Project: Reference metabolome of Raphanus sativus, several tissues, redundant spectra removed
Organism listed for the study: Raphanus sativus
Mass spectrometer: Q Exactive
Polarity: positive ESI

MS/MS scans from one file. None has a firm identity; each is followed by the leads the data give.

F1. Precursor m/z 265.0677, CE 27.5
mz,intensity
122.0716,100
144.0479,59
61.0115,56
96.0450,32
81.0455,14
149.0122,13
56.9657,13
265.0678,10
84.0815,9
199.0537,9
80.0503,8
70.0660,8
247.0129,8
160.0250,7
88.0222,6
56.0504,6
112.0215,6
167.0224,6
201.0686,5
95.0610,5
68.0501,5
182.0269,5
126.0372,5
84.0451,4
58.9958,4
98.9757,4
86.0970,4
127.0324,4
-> Unknown.

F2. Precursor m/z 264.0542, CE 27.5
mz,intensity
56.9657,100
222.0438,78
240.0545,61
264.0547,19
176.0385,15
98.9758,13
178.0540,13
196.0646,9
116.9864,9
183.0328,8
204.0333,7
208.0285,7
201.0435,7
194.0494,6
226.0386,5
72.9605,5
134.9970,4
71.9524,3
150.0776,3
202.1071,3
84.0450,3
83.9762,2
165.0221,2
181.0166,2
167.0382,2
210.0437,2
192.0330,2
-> Reads as calcium adduct ion (CaC11H14NO4+).

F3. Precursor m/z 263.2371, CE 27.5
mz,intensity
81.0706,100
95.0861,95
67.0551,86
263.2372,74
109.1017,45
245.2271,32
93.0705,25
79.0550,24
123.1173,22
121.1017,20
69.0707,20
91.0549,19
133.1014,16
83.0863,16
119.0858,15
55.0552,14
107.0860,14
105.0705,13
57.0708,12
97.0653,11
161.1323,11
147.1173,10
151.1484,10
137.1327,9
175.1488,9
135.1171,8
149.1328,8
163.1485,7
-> Ion formula C18H31O+; adduct and structure open. Class: Fatty Acyls.
Peaks: 55.0552 = C4H7+; 57.0708 = C4H9+; 67.0551 = C5H7+; 69.0707 = C5H9+; 79.0550 = C6H7+; 81.0706 = C6H9+; 83.0863 = C6H11+; 91.0549 = C7H7+; 93.0705 = C7H9+; 95.0861 = C7H11+; 97.0653 = C6H9O+; 105.0705 = C8H9+; 107.0860 = C8H11+; 109.1017 = C8H13+; 119.0858 = C9H11+; 121.1017 = C9H13+; 123.1173 = C9H15+; 133.1014 = C10H13+; 135.1171 = C10H15+; 137.1327 = C10H17+; 147.1173 = C11H15+; 149.1328 = C11H17+; 151.1484 = C11H19+; 161.1323 = C12H17+; 163.1485 = C12H19+; 175.1488 = C13H19+ (C5H12O lost); 245.2271 = C18H29+ (H2O lost); 263.2372 = C18H31O+ precursor

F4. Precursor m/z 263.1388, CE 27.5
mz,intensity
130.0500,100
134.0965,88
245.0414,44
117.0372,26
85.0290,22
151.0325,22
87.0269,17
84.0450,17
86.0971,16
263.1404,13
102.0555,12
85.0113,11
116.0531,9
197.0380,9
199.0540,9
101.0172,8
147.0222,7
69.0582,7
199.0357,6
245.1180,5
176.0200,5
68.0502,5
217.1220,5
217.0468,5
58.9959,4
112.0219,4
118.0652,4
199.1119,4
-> Tentative composition C14H19N2O3+.
Peaks: 68.0502 = C4H6N+; 84.0450 = C4H6NO+; 85.0290 = C4H5O2+; 86.0971 = C5H12N+; 102.0555 = C4H8NO2+; 130.0500 = C5H8NO3+; 134.0965 = C9H12N+; 263.1404 = C14H19N2O3+ precursor

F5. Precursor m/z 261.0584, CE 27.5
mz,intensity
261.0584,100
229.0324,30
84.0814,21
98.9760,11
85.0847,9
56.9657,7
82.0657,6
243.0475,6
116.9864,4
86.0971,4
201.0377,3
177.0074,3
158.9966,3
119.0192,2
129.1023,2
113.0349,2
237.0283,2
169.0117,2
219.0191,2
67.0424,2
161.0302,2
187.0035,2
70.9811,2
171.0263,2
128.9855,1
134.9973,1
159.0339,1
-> Losses from the precursor: H2O to 243.0475, CH4O to 229.0324. Fragments with one fitting formula: 113.0349 C4H5N2O2+, 82.0657 C5H8N+.

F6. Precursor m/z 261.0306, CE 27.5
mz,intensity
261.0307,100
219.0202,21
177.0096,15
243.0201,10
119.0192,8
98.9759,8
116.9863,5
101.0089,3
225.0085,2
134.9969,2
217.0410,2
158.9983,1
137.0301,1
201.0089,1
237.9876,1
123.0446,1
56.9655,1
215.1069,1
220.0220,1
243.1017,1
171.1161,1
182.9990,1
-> Losses from the precursor: H2O to 243.0201, C2H2O to 219.0202. Fragments with one fitting formula: 123.0446 C7H7O2+. Ranked ion formulas (unconfirmed): C10H10N2NaO3S+, score 0.16; C5H14N2O6PS+, score 0.11.

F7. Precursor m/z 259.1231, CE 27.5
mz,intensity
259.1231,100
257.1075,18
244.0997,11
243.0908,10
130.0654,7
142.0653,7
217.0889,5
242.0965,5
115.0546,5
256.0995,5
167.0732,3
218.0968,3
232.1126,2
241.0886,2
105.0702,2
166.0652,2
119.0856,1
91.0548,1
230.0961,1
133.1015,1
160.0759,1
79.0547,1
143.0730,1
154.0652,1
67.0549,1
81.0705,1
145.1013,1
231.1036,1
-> Likely formula C18H14N2 ([M+H]+, ion C18H15N2+).
Ranked candidates for C18H14N2 [M+H]+: 5,6a,11,11a-tetrahydroindolo[3,2-b]carbazole, C1=c2[nH]c3ccccc3c2=CC2Nc3ccccc3C12 6%; c1ccc2c(c1)cc1n2CCc2c-1[nH]c1ccccc21 6%; 3-[(Z)-indol-3-ylidenemethyl]-2-methyl-1H-indole, Cc1[nH]c2ccccc2c1C=C1C=Nc2ccccc21 3%; not listed 85%
Peaks: 67.0549 = C5H7+; 79.0547 = C6H7+; 81.0705 = C6H9+; 91.0548 = C7H7+; 105.0702 = C8H9+; 115.0546 = C9H7+; 130.0654 = C9H8N+; 142.0653 = C10H8N+; 154.0652 = C11H8N+; 166.0652 = C12H8N+ (C6H7N lost); 167.0732 = C12H9N+•; 217.0889 = C16H11N+•; 218.0968 = C16H12N+ (C2H3N lost); 230.0961 = C17H12N+ (CH3N lost); 232.1126 = C17H14N+ (HCN lost); 241.0886 = C18H11N+•; 242.0965 = C18H12N+ (NH3 lost); 244.0997 = C17H12N2+•; 259.1231 = C18H15N2+ precursor

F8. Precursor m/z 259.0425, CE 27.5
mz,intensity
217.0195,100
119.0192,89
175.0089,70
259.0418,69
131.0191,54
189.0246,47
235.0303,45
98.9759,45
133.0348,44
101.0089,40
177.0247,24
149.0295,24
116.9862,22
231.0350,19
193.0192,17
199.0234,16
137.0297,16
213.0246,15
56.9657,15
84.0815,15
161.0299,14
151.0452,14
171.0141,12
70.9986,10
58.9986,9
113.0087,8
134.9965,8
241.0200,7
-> Not annotated.

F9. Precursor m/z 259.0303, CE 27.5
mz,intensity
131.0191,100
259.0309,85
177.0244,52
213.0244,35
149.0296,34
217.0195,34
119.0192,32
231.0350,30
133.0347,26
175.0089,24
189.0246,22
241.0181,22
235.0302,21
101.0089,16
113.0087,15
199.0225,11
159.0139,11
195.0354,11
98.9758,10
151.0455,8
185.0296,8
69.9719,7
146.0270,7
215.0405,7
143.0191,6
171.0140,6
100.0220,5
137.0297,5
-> Losses from the precursor: CO to 231.0350, C2H2O to 217.0195, CH2O2 to 213.0244.

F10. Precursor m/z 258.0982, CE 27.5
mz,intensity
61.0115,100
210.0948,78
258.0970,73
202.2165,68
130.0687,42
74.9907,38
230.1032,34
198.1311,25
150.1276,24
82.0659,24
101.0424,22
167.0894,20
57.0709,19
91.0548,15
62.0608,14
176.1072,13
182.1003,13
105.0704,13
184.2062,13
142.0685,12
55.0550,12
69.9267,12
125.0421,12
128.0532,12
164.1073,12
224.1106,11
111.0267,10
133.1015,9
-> Losses from the precursor: CO to 230.1032, H2S to 224.1106, CH4S to 210.0948, C6H8O6 to 82.0659. Fragments with one fitting formula: 91.0548 C7H7+.

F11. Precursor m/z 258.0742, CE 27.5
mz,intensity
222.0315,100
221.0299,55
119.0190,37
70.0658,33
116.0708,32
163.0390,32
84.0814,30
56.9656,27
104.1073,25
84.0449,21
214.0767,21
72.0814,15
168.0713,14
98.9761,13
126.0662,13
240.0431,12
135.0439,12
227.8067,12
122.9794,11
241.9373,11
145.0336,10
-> Fragments with one fitting formula: 126.0662 C5H8N3O+, 116.0708 C5H10NO2+, 104.1073 C5H14NO+, 84.0814 C5H10N+, 84.0449 C4H6NO+, 72.0814 C4H10N+. Possible markers: 104.1073 (choline), 84.0814 (lysine or pipecolate immonium), 84.0449 (glutamate or glutamine fragment).

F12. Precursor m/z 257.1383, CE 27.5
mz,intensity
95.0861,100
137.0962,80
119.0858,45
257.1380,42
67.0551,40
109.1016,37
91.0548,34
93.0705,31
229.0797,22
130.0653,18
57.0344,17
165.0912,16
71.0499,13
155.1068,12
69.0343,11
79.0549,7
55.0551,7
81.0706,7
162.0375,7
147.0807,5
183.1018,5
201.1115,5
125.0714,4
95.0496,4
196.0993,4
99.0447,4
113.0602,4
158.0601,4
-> Likely formula C13H20O5 ([M+H]+, ion C13H21O5+).
Peaks: 55.0551 = C4H7+; 57.0344 = C3H5O+; 67.0551 = C5H7+; 69.0343 = C4H5O+; 71.0499 = C4H7O+; 79.0549 = C6H7+; 81.0706 = C6H9+; 91.0548 = C7H7+; 93.0705 = C7H9+; 95.0496 = C6H7O+; 95.0861 = C7H11+; 109.1016 = C8H13+; 119.0858 = C9H11+; 137.0962 = C9H13O+; 147.0807 = C10H11O+; 155.1068 = C9H15O2+; 165.0912 = C10H13O2+ (C3H8O3 lost); 183.1018 = C10H15O3+ (C3H6O2 lost); 257.1380 = C13H21O5+ precursor

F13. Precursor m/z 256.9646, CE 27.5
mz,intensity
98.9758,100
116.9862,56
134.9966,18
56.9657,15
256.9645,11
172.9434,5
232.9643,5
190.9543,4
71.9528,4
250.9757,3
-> Likely inorganic or metal-containing ion.

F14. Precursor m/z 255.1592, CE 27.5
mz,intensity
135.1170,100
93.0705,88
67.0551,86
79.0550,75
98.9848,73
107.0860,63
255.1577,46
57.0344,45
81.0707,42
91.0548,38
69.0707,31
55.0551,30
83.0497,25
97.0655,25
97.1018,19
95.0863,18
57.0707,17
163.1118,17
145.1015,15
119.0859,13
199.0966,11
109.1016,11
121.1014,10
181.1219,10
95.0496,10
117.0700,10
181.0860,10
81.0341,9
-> Likely formula C14H22O4 ([M+H]+, ion C14H23O4+).
Peaks: 55.0551 = C4H7+; 57.0344 = C3H5O+; 57.0707 = C4H9+; 67.0551 = C5H7+; 69.0707 = C5H9+; 79.0550 = C6H7+; 81.0341 = C5H5O+; 81.0707 = C6H9+; 83.0497 = C5H7O+; 91.0548 = C7H7+; 93.0705 = C7H9+; 95.0496 = C6H7O+; 95.0863 = C7H11+; 97.0655 = C6H9O+; 97.1018 = C7H13+; 107.0860 = C8H11+; 109.1016 = C8H13+; 117.0700 = C9H9+; 119.0859 = C9H11+; 121.1014 = C9H13+; 135.1170 = C10H15+; 145.1015 = C11H13+; 163.1118 = C11H15O+ (C3H8O3 lost); 181.0860 = C10H13O3+ (C4H10O lost); 181.1219 = C11H17O2+ (C3H6O2 lost); 199.0966 = C10H15O4+ (C4H8 lost); 255.1577 = C14H23O4+ precursor

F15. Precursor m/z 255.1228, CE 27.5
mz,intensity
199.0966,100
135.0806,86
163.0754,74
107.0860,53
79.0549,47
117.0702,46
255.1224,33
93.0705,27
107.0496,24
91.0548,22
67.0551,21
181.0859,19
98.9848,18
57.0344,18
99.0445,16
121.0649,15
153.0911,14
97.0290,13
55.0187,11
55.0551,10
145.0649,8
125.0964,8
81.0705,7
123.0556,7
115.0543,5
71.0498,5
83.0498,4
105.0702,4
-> Likely formula C13H18O5 ([M+H]+, ion C13H19O5+).
Peaks: 55.0187 = C3H3O+; 55.0551 = C4H7+; 57.0344 = C3H5O+; 67.0551 = C5H7+; 71.0498 = C4H7O+; 79.0549 = C6H7+; 81.0705 = C6H9+; 83.0498 = C5H7O+; 91.0548 = C7H7+; 93.0705 = C7H9+; 97.0290 = C5H5O2+; 99.0445 = C5H7O2+; 105.0702 = C8H9+; 107.0496 = C7H7O+; 107.0860 = C8H11+; 115.0543 = C9H7+; 117.0702 = C9H9+; 121.0649 = C8H9O+; 125.0964 = C8H13O+; 135.0806 = C9H11O+; 145.0649 = C10H9O+; 153.0911 = C9H13O2+; 163.0754 = C10H11O2+ (C3H8O3 lost); 181.0859 = C10H13O3+ (C3H6O2 lost); 199.0966 = C10H15O4+ (C3H4O lost); 255.1224 = C13H19O5+ precursor
